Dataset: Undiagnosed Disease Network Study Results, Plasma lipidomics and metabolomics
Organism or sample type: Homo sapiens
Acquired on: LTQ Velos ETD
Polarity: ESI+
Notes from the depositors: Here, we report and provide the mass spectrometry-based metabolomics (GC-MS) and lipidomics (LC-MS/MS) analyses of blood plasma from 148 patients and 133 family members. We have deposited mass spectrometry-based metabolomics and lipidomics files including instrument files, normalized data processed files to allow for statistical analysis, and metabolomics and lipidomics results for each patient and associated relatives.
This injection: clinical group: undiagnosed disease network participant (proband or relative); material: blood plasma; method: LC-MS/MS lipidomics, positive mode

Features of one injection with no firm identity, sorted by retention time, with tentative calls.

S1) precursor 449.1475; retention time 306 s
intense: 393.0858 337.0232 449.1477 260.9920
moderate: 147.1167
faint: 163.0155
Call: Neutral losses: C4H8 to 393.0858. Low-mass fragments fit 147.1167 C11H15+. Formula candidates: C19H31O8P2+ (score 0.41, explains 95%); C24H27NaO5P+ (score 0.14, explains 95%).

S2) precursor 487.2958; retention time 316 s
intense: 375.1711 [C21H28O4P+]
moderate: 319.1084 [C17H20O4P+] 431.2332 [C25H36O4P+ loss of C4H8]
Call: Tentatively CC(C)(C)c1cc2c(c(C(C)(C)C)c1)OP(=O)(O)Oc1c(cc(C(C)(C)C)cc1C(C)(C)C)C2 (C29H43O4P, [M+H]+). Class: Organic phosphoric acids and derivatives. (p = 0.54).
Candidates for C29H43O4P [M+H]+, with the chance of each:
CC(C)(C)c1cc2c(c(C(C)(C)C)c1)OP(=O)(O)Oc1c(cc(C(C)(C)C)cc1C(C)(C)C)C2 (54%)
CC(C)(C)c1ccc2c(C(C)(C)C)c1Cc1c(C(C)(C)C)ccc(c1C(C)(C)C)OP(=O)(O)O2 (4%)
COP1(=O)Oc2c(cc(C(C)(C)C)cc2C(C)(C)C)-c2cc(C(C)(C)C)cc(C(C)(C)C)c2O1 (4%)
CC(C)(C)c1cc2c(c(C(C)(C)C)c1)Cc1c(cc(C(C)(C)C)cc1C(C)(C)C)OP(=O)(O)O2 (4%)
other (34%)

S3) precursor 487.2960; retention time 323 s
intense: 375.1713 [C21H28O4P+]
moderate: 319.1086 [C17H20O4P+] 431.2336 [C25H36O4P+ loss of C4H8]
Call: Tentatively CC(C)(C)c1cc2c(c(C(C)(C)C)c1)OP(=O)(O)Oc1c(cc(C(C)(C)C)cc1C(C)(C)C)C2 (C29H43O4P, [M+H]+). Class: Organic phosphoric acids and derivatives. (p = 0.54).
Candidates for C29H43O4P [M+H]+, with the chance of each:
CC(C)(C)c1cc2c(c(C(C)(C)C)c1)OP(=O)(O)Oc1c(cc(C(C)(C)C)cc1C(C)(C)C)C2 (54%)
CC(C)(C)c1ccc2c(C(C)(C)C)c1Cc1c(C(C)(C)C)ccc(c1C(C)(C)C)OP(=O)(O)O2 (4%)
COP1(=O)Oc2c(cc(C(C)(C)C)cc2C(C)(C)C)-c2cc(C(C)(C)C)cc(C(C)(C)C)c2O1 (4%)
CC(C)(C)c1cc2c(c(C(C)(C)C)c1)Cc1c(cc(C(C)(C)C)cc1C(C)(C)C)OP(=O)(O)O2 (4%)
other (34%)

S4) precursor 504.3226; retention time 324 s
intense: 375.1712 [C21H28O4P+] 431.2332 [C25H36O4P+ loss of C4H11N]
moderate: 487.2961 [C29H44O4P+ loss of NH3] 217.0984 [C10H18O3P+] 319.1090 [C17H20O4P+]
faint: 448.1710 447.1690 218.1013
Call: Best ion formula, uncertain: C29H47NO4P+. (p = 0.59).
Candidates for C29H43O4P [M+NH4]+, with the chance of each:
CC(C)(C)c1cc2c(c(C(C)(C)C)c1)OP(=O)(O)Oc1c(cc(C(C)(C)C)cc1C(C)(C)C)C2 (47%)
other (53%)

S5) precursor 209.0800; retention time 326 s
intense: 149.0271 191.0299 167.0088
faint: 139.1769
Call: Best ion formula, uncertain: C11H13O4+. This scan alone may not settle the call. Much of the strong signal is not assigned to this ion.

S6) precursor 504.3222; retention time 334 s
intense: 375.1714 [C21H28O4P+] 431.2336 [C25H36O4P+ loss of C4H11N]
moderate: 487.2963 [C29H44O4P+ loss of NH3] 319.1087 [C17H20O4P+]
Call: Best ion formula, uncertain: C29H47NO4P+. (p = 0.59).
Candidates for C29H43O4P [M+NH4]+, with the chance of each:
CC(C)(C)c1cc2c(c(C(C)(C)C)c1)OP(=O)(O)Oc1c(cc(C(C)(C)C)cc1C(C)(C)C)C2 (47%)
other (53%)

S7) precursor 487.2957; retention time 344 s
intense: 375.1714 [C21H28O4P+]
moderate: 319.1086 [C17H20O4P+] 431.2336 [C25H36O4P+ loss of C4H8]
Call: Tentatively CC(C)(C)c1cc2c(c(C(C)(C)C)c1)OP(=O)(O)Oc1c(cc(C(C)(C)C)cc1C(C)(C)C)C2 (C29H43O4P, [M+H]+). Class: Organic phosphoric acids and derivatives. (p = 0.54).
Candidates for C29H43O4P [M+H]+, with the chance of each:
CC(C)(C)c1cc2c(c(C(C)(C)C)c1)OP(=O)(O)Oc1c(cc(C(C)(C)C)cc1C(C)(C)C)C2 (54%)
CC(C)(C)c1ccc2c(C(C)(C)C)c1Cc1c(C(C)(C)C)ccc(c1C(C)(C)C)OP(=O)(O)O2 (4%)
COP1(=O)Oc2c(cc(C(C)(C)C)cc2C(C)(C)C)-c2cc(C(C)(C)C)cc(C(C)(C)C)c2O1 (4%)
CC(C)(C)c1cc2c(c(C(C)(C)C)c1)Cc1c(cc(C(C)(C)C)cc1C(C)(C)C)OP(=O)(O)O2 (4%)
other (34%)

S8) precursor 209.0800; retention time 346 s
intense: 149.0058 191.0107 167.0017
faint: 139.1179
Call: Best ion formula, uncertain: C11H13O4+. Much of the strong signal is not assigned to this ion.

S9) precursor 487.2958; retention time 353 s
intense: 375.1713 [C21H28O4P+]
moderate: 319.1086 [C17H20O4P+] 431.2335 [C25H36O4P+ loss of C4H8]
Call: Tentatively CC(C)(C)c1cc2c(c(C(C)(C)C)c1)OP(=O)(O)Oc1c(cc(C(C)(C)C)cc1C(C)(C)C)C2 (C29H43O4P, [M+H]+). (p = 0.54).
Candidates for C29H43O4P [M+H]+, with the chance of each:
CC(C)(C)c1cc2c(c(C(C)(C)C)c1)OP(=O)(O)Oc1c(cc(C(C)(C)C)cc1C(C)(C)C)C2 (54%)
CC(C)(C)c1ccc2c(C(C)(C)C)c1Cc1c(C(C)(C)C)ccc(c1C(C)(C)C)OP(=O)(O)O2 (4%)
COP1(=O)Oc2c(cc(C(C)(C)C)cc2C(C)(C)C)-c2cc(C(C)(C)C)cc(C(C)(C)C)c2O1 (4%)
CC(C)(C)c1cc2c(c(C(C)(C)C)c1)Cc1c(cc(C(C)(C)C)cc1C(C)(C)C)OP(=O)(O)O2 (4%)
other (34%)

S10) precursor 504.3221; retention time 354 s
intense: 375.1712 [C21H28O4P+] 431.2333 [C25H36O4P+ loss of C4H11N] 487.2961 [C29H44O4P+ loss of NH3]
moderate: 319.1082 [C17H20O4P+]
Call: Best ion formula, uncertain: C29H47NO4P+. (p = 0.59).
Candidates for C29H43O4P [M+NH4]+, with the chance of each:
CC(C)(C)c1cc2c(c(C(C)(C)C)c1)OP(=O)(O)Oc1c(cc(C(C)(C)C)cc1C(C)(C)C)C2 (47%)
other (53%)

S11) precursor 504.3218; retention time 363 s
intense: 375.1711 [C21H28O4P+] 431.2332 [C25H36O4P+ loss of C4H11N]
moderate: 487.2963 [C29H44O4P+ loss of NH3] 319.1078 [C17H20O4P+]
Call: Best ion formula, uncertain: C29H47NO4P+. (p = 0.59).
Candidates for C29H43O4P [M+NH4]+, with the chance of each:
CC(C)(C)c1cc2c(c(C(C)(C)C)c1)OP(=O)(O)Oc1c(cc(C(C)(C)C)cc1C(C)(C)C)C2 (47%)
other (53%)

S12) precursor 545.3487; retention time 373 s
intense: 184.0729 [C5H15NO4P+]
moderate: 185.0761 275.7900 431.8465 393.1812 337.2588 114.1121
faint: 268.7744 146.8556 125.9807
Call: Best ion formula, uncertain: C31H50N2O4P+. This ion alone may not settle the call. (p = 0.57)

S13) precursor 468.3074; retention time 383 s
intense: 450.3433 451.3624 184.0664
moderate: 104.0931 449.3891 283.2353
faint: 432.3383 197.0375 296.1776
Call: Ion formula C22H47NO7P+; adduct and structure open. This scan alone may not settle the call. Much of the strong signal is not assigned to this ion.

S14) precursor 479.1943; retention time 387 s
intense: 273.0284 [C7H15O7P2+] 117.0097 127.0152 [C2H8O4P+] 147.0204 [C5H8O3P+] 179.0466 [C6H12O4P+] 243.0178 [C6H13O6P2+] 209.0571 [C7H14O5P+] 353.1873 [C19H30O4P+]
moderate: 479.1947 [precursor] 323.1766 [C18H28O3P+] 227.0678 195.0415 [C6H12O5P+] 211.0515 [C10H12O3P+] 206.9815 [C2H9O7P2+]
faint: 165.0309 [C5H10O4P+] 267.1142 159.0202 188.9711 215.0825 172.9761 161.0361
Call: Likely formula C21H36O8P2 ([M+H]+, ion C21H37O8P2+). (p = 0.81).
Candidates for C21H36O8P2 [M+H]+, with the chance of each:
COP(=O)(OC)OCC1(CO)COP(Oc2ccc(C(C)(C)C)cc2C(C)(C)C)OC1 (in silico) (13%)
other (87%)

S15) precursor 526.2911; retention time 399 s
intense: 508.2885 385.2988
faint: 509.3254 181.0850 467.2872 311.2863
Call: Best ion formula, uncertain: C30H36N7O2+. This scan alone may not settle the call. Much of the strong signal is not assigned to this ion.

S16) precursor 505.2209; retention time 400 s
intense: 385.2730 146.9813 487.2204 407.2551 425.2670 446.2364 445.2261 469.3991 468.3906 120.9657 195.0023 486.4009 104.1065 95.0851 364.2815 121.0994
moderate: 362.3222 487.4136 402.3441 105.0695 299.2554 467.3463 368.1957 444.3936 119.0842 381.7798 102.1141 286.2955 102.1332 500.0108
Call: Low-mass fragments fit 105.0695 C8H9+, 104.1065 C5H14NO+, 95.0851 C7H11+. Often a marker: 104.1065 (choline); isomers are possible.
